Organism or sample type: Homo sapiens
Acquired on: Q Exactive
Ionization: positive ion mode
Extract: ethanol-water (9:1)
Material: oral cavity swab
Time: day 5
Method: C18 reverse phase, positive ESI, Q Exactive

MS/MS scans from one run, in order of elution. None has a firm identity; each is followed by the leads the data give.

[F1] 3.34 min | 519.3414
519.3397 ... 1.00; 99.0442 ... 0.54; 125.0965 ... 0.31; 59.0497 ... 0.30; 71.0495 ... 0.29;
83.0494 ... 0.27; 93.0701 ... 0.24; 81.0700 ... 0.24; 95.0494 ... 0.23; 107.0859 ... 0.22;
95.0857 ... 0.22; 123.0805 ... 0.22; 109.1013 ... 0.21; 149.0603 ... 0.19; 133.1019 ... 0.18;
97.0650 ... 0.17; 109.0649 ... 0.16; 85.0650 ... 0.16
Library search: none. Tentative formulas, best first: C29H47N2O6+ (score 0.12, explains 100%). Small ions: 133.1019 C10H13+, 125.0965 C8H13O+, 109.1013 C8H13+, 107.0859 C8H11+, 95.0857 C7H11+, 93.0701 C7H9+, 81.0700 C6H9+, 71.0495 C4H7O+, 59.0497 C3H7O+.

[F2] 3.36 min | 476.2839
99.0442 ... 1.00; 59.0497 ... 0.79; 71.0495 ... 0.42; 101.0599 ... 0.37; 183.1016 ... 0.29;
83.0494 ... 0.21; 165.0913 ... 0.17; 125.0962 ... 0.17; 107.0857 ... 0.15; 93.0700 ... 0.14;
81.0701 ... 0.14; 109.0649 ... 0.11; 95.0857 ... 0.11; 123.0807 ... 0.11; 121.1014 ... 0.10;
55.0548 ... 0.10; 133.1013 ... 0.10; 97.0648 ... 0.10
C23H42NO9+; most likely C23H38O9 as [M+NH4]+. No structure assigned. (p = 0.76).
Peaks: m/z 55.0548 C4H7+; m/z 59.0497 C3H7O+; m/z 71.0495 C4H7O+; m/z 81.0701 C6H9+; m/z 83.0494 C5H7O+; m/z 93.0700 C7H9+; m/z 95.0857 C7H11+; m/z 97.0648 C6H9O+; m/z 99.0442 C5H7O2+; m/z 101.0599 C5H9O2+; m/z 107.0857 C8H11+; m/z 109.0649 C7H9O+; m/z 121.1014 C9H13+; m/z 123.0807 C8H11O+; m/z 125.0962 C8H13O+; m/z 133.1013 C10H13+; m/z 165.0913 C10H13O2+; m/z 183.1016 C10H15O3+

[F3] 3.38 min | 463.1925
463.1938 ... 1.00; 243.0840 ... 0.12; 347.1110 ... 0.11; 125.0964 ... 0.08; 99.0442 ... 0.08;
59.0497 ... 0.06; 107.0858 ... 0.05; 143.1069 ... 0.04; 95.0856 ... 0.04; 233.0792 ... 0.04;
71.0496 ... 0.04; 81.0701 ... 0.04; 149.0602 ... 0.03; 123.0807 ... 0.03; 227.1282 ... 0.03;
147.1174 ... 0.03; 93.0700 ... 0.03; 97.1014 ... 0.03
Best ion formula, uncertain: C22H32NaO9+. A better scan would help confirm this. (p = 0.87).
Peaks: m/z 59.0497 C3H7O+; m/z 71.0496 C4H7O+; m/z 81.0701 C6H9+; m/z 93.0700 C7H9+; m/z 95.0856 C7H11+; m/z 97.1014 C7H13+; m/z 99.0442 C5H7O2+; m/z 107.0858 C8H11+; m/z 123.0807 C8H11O+; m/z 125.0964 C8H13O+; m/z 143.1069 C8H15O2+; m/z 147.1174 C11H15+; m/z 149.0602 C9H9O2+; m/z 227.1282 C12H19O4+; m/z 233.0792 C11H14NaO4+; m/z 243.0840 C9H16NaO6+; m/z 347.1110 C16H20NaO7+ (C6H12O2 lost); m/z 463.1938 C22H32NaO9+ (precursor)

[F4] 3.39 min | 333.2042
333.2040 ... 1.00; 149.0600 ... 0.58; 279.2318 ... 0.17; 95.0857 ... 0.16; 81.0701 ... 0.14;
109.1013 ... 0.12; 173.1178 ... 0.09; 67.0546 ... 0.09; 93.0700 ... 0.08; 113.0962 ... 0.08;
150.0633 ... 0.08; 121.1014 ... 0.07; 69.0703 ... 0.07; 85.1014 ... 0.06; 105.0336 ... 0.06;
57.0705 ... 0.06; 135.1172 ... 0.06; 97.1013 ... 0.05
Best ion formula, uncertain: C18H30NaO4+. (p = 0.56).
Peaks: m/z 57.0705 C4H9+; m/z 67.0546 C5H7+; m/z 69.0703 C5H9+; m/z 81.0701 C6H9+; m/z 85.1014 C6H13+; m/z 93.0700 C7H9+; m/z 95.0857 C7H11+; m/z 97.1013 C7H13+; m/z 105.0336 C7H5O+; m/z 109.1013 C8H13+; m/z 113.0962 C7H13O+; m/z 121.1014 C9H13+; m/z 135.1172 C10H15+ (C8H15NaO4 lost); m/z 149.0600 C9H9O2+ (C9H21NaO2 lost); m/z 173.1178 C9H17O3+ (C9H13NaO lost); m/z 333.2040 C18H30NaO4+ (precursor)

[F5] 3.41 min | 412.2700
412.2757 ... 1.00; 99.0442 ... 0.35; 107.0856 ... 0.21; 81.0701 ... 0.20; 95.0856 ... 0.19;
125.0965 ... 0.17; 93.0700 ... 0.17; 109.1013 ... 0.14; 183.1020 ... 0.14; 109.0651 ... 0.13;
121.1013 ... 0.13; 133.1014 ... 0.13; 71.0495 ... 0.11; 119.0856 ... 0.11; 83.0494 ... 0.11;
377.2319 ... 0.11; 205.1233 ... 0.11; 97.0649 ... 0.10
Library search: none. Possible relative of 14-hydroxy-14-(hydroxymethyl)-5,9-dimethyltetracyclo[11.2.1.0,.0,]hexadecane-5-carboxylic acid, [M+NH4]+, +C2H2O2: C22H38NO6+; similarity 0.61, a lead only. Tentative formulas, best first: C22H38NO6+ (score 0.71, explains 100%). Under C22H38NO6+: fragment formulas: 377.2319 C22H33O5+, 205.1233 C13H17O2+, 183.1020 C10H15O3+, 133.1014 C10H13+, 125.0965 C8H13O+, 121.1013 C9H13+, 119.0856 C9H11+, 109.1013 C8H13+, 109.0651 C7H9O+, 107.0856 C8H11+, 99.0442 C5H7O2+, 97.0649 C6H9O+, 95.0856 C7H11+, 93.0700 C7H9+, 83.0494 C5H7O+, 81.0701 C6H9+, 71.0495 C4H7O+. Mass differences fit H2O + NH3 to 377.2319.

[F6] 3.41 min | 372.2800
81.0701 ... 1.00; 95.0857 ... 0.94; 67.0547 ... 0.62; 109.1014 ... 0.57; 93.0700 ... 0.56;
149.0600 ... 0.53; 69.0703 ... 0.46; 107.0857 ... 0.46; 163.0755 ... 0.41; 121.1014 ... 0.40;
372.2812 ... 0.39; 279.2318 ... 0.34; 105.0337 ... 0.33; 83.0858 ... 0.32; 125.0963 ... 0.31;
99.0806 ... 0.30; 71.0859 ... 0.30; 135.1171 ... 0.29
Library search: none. Formula: undetermined. Small ions: 135.1171 C10H15+, 121.1014 C9H13+, 109.1014 C8H13+, 107.0857 C8H11+, 95.0857 C7H11+, 93.0700 C7H9+, 83.0858 C6H11+, 81.0701 C6H9+, 71.0859 C5H11+, 69.0703 C5H9+, 67.0547 C5H7+.

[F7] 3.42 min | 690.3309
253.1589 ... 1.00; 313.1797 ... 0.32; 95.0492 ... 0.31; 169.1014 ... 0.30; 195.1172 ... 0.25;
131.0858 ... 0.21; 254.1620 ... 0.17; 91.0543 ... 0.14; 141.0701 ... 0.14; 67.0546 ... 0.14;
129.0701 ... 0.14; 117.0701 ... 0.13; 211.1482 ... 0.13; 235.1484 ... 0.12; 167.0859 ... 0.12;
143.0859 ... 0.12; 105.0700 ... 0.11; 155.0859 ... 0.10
C32H52NO15+; most likely C32H48O15 as [M+NH4]+. No structure assigned. (p = 0.82).
Peaks: m/z 67.0546 C5H7+; m/z 91.0543 C7H7+; m/z 95.0492 C6H7O+; m/z 105.0700 C8H9+; m/z 117.0701 C9H9+; m/z 129.0701 C10H9+; m/z 131.0858 C10H11+; m/z 141.0701 C11H9+; m/z 143.0859 C11H11+; m/z 155.0859 C12H11+; m/z 167.0859 C13H11+; m/z 169.1014 C13H13+; m/z 195.1172 C15H15+; m/z 211.1482 C16H19+; m/z 235.1484 C18H19+; m/z 253.1589 C18H21O+; m/z 313.1797 C20H25O3+

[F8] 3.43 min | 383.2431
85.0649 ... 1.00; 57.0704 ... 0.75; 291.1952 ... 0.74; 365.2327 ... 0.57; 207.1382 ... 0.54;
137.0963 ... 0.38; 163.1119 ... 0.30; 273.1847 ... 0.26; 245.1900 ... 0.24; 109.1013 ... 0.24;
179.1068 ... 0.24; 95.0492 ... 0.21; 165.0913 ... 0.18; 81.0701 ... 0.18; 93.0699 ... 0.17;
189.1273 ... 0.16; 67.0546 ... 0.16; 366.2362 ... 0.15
Best ion formula, uncertain: C21H35O6+. A better scan would help confirm this. (p = 0.88).
Peaks: m/z 57.0704 C4H9+; m/z 67.0546 C5H7+; m/z 81.0701 C6H9+; m/z 85.0649 C5H9O+; m/z 93.0699 C7H9+; m/z 95.0492 C6H7O+; m/z 109.1013 C8H13+; m/z 137.0963 C9H13O+; m/z 163.1119 C11H15O+; m/z 165.0913 C10H13O2+; m/z 179.1068 C11H15O2+; m/z 189.1273 C13H17O+ (C8H18O5 lost); m/z 207.1382 C13H19O2+ (C8H16O4 lost); m/z 245.1900 C17H25O+ (C4H10O5 lost); m/z 273.1847 C18H25O2+ (C3H10O4 lost); m/z 291.1952 C18H27O3+ (C3H8O3 lost); m/z 365.2327 C21H33O5+ (H2O lost)
